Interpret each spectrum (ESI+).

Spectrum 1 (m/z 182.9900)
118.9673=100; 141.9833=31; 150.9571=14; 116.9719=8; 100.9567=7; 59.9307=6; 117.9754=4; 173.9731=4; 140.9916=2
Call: Likely inorganic or metal-containing ion. Estimated probability 0.80. RT 545 s.

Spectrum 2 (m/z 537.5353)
282.2783=100 <C18H36NO+>; 281.2944=30 <C18H37N2+>; 299.3049=22 <C18H39N2O+>; 283.2803=7; 388.2045=6; 125.1652=5; 440.8044=5; 157.8067=5; 79.0798=5; 73.0384=5
Call: Tentatively N-[2-(hexadecanoylamino)ethyl]hexadecanamide, CCCCCCCCCCCCCCCC(=O)NCCNC(=O)CCCCCCCCCCCCCCC or a related isomer (C34H68N2O2, [M+H]+). Class: Fatty Acyls. Estimated probability 0.67. RT 546 s.
Structure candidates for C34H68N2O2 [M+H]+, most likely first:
  N-[2-(hexadecanoylamino)ethyl]hexadecanamide, CCCCCCCCCCCCCCCC(=O)NCCNC(=O)CCCCCCCCCCCCCCC: 0.67
  not listed: 0.33

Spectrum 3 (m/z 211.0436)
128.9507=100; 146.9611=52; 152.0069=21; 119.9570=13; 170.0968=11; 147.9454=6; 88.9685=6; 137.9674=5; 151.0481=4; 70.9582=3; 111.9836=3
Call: Likely inorganic or metal-containing ion. Estimated probability 0.80. RT 546 s.

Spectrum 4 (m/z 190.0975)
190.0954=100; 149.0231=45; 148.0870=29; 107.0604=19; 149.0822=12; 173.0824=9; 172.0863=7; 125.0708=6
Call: Mass differences fit H2O to 172.0863, C2H2O to 148.0870. Small ions: 172.0863 C10H10N3+, 149.0822 C7H9N4+, 148.0870 C8H10N3+, 107.0604 C6H7N2+. RT 547 s.

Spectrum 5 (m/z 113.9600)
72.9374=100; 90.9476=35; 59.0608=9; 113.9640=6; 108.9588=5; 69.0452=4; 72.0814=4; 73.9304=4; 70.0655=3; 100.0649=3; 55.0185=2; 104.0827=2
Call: Likely inorganic or metal-containing ion. Estimated probability 0.80. RT 548 s.

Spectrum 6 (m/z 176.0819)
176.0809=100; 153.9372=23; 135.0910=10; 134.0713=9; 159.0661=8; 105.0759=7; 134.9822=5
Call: The ion is C9H10N3O+. A better scan would help confirm this. RT 550 s.

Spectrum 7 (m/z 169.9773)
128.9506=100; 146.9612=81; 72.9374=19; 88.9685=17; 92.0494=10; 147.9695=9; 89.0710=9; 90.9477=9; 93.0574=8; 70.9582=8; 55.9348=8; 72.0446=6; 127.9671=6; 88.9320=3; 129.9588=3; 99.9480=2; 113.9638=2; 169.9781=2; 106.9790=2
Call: Likely inorganic or metal-containing ion. Estimated probability 0.80. RT 550 s.

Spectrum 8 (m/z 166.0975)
124.0869=100 <C6H10N3+ loss of C2H2O>; 166.0973=72 <C8H12N3O+ (precursor)>; 125.0819=33; 142.9669=30; 115.9642=26; 149.0712=20 <C8H9N2O+ loss of NH3>; 83.0606=19 <C4H7N2+ loss of C4H5NO>; 148.0866=17 <C8H10N3+ loss of H2O>; 116.9718=17; 125.0710=14 <C6H9N2O+ loss of C2H3N>; 125.9722=14; 102.9564=13; 84.9457=11; 125.9639=8; 84.0444=8 <C4H6NO+ loss of C4H6N2>; 123.0913=8 <C7H11N2+ loss of HNCO>; 133.9742=6; 149.0814=5; 126.0661=3; 150.0662=3; 59.0608=3; 107.0603=3; 124.0505=2; 83.9298=2
Call: Ion C8H12N3O+, likely [M+H]+ of C8H11N3O; structure open. Estimated probability 0.81. RT 553 s.

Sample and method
Source: Rattus norvegicus
Instrument: Q Exactive
Sample metadata: method: C18 reverse phase, positive mode, Q Exactive; material: cecum; extract: 50% MeOH; setting: site MI
Title: CMI - SEED - Cecum Metabolomics
Tags: rat, cecum, SEED, CMI
